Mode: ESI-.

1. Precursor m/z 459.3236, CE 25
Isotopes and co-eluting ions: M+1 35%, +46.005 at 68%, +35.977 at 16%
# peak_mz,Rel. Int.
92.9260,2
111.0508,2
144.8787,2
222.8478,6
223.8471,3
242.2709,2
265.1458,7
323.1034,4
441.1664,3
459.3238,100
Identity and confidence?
Ion formula probably C32H43O2-. Another ion of the same compound would help confirm this. Eluted at 18.5 min.

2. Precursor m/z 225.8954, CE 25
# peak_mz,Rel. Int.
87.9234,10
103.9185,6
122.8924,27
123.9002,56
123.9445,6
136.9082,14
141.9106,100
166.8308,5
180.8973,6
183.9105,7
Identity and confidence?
Reads as inorganic or metal-containing ion. Eluted at 18.5 min.

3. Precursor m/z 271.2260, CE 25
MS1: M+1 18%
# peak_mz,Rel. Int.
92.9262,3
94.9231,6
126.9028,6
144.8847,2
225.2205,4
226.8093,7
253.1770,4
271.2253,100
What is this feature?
Ion formula probably C16H31O3-. A better scan would help confirm this. Eluted at 18.5 min.

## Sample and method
Organism: Mus musculus
MS platform: Thermo Q Exactive Plus Orbitrap
Method: negative mode, reversed phase C18
Time: 16 weeks
Treatment: normal diet
Genotype: wild type
Material: liver
Sample: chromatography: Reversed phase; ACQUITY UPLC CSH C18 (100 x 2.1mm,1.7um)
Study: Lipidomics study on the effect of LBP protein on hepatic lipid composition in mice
